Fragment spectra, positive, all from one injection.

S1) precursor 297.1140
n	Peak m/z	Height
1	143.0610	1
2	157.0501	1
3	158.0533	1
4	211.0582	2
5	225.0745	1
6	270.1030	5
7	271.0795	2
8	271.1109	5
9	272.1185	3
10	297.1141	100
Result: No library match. No formula scored well. Precursor loses HCN to 270.1030. Small ions: 143.0610 C9H7N2+. Elutes at 8.9 min.

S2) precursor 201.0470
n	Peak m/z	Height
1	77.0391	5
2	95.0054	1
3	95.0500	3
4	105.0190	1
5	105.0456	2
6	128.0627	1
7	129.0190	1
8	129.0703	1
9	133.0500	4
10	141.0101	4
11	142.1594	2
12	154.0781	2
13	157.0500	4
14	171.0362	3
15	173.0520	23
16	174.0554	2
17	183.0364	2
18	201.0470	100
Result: Best ion formula, uncertain: C12H10OP+. This scan alone may not settle the call. (p = 0.73). Elutes at 9.0 min.

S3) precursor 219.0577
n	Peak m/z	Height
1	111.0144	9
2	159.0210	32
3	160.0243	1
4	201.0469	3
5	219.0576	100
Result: Best ion formula, uncertain: C12H12O2P+. Elutes at 9.0 min.

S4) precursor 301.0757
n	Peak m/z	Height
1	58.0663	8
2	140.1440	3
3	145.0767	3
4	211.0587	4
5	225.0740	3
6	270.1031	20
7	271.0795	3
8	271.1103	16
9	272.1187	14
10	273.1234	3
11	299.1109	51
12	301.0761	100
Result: Best ion formula, uncertain: C18H15NaOP+. This ion alone may not settle the call. Elutes at 9.1 min.

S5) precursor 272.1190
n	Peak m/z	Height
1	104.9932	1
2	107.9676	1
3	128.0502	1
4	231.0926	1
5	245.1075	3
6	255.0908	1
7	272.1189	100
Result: Best ion formula, uncertain: C18H14N3+. Elutes at 9.3 min.

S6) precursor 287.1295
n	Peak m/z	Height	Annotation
1	143.0608	4	C9H7N2+ loss of C9H8N2
2	144.0688	58	C9H8N2+•
3	145.0719	5
4	193.9526	4
5	270.1032	4	C18H12N3+ loss of NH3
6	287.1298	100	C18H15N4+ (precursor)
Result: Best ion formula, uncertain: C18H15N4+. (p = 0.64). Elutes at 9.3 min.

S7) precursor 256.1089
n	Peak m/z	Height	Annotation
1	186.0670	100	C10H8N3O+ loss of C4H6O
2	187.0702	9
Result: Best ion formula, uncertain: C14H14N3O2+. (p = 0.70). Elutes at 9.4 min.

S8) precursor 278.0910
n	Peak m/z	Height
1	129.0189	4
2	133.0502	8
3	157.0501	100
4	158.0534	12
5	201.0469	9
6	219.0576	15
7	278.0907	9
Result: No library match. Ranked ion formulas (unconfirmed): C9H17N3O5P+, score 0.10. Elutes at 9.4 min.

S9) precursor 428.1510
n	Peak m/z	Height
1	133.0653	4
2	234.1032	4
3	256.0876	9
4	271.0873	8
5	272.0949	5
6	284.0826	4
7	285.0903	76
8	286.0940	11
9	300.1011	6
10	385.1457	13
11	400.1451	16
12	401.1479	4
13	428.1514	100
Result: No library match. No formula scored well. Precursor loses HNCO to 385.1457. Elutes at 9.5 min.

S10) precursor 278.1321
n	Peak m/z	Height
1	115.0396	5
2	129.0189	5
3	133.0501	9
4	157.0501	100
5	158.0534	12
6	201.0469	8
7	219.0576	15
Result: Likely Triethyl citrate, CCOC(=O)CC(O)(CC(=O)OCC)C(=O)OCC (C12H20O7, [M+H]+). What was isolated is the M+1 isotope of that ion. (p = 0.79). Elutes at 9.5 min.

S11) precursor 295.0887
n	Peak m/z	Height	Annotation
1	157.0500	5
2	201.0469	10
3	219.0576	46	C12H12O2P+ loss of C6H4
4	220.0608	5
5	235.0524	15
6	295.0888	100	C18H16O2P+ (precursor)
Result: Likely O=P(Oc1ccccc1)(c1ccccc1)c1ccccc1 (C18H15O2P, [M+H]+). (p = 0.74). Elutes at 9.5 min.
Possible structures for C18H15O2P [M+H]+ (probability): 74% O=P(Oc1ccccc1)(c1ccccc1)c1ccccc1; 26% other

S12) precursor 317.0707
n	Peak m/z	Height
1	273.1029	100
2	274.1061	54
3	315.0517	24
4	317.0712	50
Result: Ion formula C18H15NaO2P+; adduct and structure open. This ion alone may not settle the call. Some main peaks are unassigned, so the spectrum may be mixed. Elutes at 9.6 min.

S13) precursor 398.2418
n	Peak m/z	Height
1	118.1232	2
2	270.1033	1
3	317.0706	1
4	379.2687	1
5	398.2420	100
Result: Best ion formula, uncertain: C21H33N3NaO3+. This ion alone may not settle the call. Elutes at 9.6 min.

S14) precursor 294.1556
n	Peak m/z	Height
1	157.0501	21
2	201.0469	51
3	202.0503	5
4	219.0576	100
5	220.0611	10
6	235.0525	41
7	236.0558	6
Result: Ion formula C12H24NO7+; adduct and structure open. Some main peaks are unassigned, so the spectrum may be mixed. Elutes at 9.6 min.

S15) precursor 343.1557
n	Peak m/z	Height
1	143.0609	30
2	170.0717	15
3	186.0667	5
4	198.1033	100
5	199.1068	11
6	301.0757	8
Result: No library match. Ranked ion formulas (unconfirmed): C13H23N6O3S+, score 0.35. Small ions: 170.0717 C10H8N3+, 143.0609 C9H7N2+. Elutes at 9.6 min.

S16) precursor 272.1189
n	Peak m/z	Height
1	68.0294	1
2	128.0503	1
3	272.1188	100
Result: Ion formula C18H14N3+; adduct and structure open. This scan alone may not settle the call. Elutes at 9.6 min.

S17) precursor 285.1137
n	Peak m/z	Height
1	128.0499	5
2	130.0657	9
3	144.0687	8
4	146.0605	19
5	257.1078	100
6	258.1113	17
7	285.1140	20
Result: Best ion formula, uncertain: C18H13N4+. Elutes at 9.7 min.

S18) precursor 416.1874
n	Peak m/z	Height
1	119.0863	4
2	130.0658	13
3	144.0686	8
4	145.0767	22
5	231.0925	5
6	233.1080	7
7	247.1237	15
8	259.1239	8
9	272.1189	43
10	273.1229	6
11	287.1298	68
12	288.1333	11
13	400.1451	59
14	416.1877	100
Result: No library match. No formula scored well. Small ions: 145.0767 C9H9N2+, 130.0658 C9H8N+, 119.0863 C9H11+. Elutes at 9.8 min.

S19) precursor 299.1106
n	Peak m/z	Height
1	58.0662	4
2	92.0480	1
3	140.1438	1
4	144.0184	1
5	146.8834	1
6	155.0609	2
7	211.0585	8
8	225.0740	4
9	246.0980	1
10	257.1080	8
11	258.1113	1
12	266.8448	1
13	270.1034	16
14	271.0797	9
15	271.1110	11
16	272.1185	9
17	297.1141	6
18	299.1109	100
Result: Ion formula C12H20NaO7+; adduct and structure open. Elutes at 9.9 min.

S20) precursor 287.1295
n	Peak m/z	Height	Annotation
1	143.0609	5	C9H7N2+ loss of C9H8N2
2	144.0688	60	C9H8N2+•
3	145.0720	6
4	257.1079	5
5	258.1115	3
6	270.1028	4
7	287.1298	100	C18H15N4+ (precursor)
Result: Best ion formula, uncertain: C18H15N4+. (p = 0.64). Elutes at 9.9 min.

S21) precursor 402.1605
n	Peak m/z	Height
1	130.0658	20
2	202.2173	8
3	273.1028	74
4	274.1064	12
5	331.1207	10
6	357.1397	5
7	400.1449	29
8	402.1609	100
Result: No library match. Ranked ion formulas (unconfirmed): C18H30NO5P2+, score 0.40. Small ions: 130.0658 C9H8N+. Elutes at 9.9 min.

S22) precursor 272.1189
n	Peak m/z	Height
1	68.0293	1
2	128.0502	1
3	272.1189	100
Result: Ion formula C18H14N3+; adduct and structure open. This scan alone may not settle the call. Elutes at 10.0 min.

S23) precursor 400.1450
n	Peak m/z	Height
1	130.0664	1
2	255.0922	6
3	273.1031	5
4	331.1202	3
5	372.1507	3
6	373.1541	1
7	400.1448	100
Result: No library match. No formula scored well. Precursor loses CO to 372.1507. Elutes at 10.0 min.

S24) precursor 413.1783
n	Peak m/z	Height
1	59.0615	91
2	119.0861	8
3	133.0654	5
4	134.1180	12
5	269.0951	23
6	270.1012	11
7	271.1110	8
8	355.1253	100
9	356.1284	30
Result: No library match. No formula scored well. Small ions: 134.1180 C6H16NO2+, 119.0861 C9H11+. Elutes at 10.0 min.

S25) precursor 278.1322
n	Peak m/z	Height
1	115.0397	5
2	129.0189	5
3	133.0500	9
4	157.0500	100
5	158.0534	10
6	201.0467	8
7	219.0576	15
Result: Likely Triethyl citrate, CCOC(=O)CC(O)(CC(=O)OCC)C(=O)OCC (C12H20O7, [M+H]+). What was isolated is the M+1 isotope of that ion. (p = 0.86). Elutes at 10.1 min.

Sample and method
Organism or sample type: Homo sapiens
Acquired on: Q Exactive
Study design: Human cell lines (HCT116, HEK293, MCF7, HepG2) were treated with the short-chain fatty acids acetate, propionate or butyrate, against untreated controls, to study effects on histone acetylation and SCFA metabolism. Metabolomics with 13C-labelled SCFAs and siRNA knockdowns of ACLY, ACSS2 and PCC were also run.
This injection: material: cultured cells
Dataset: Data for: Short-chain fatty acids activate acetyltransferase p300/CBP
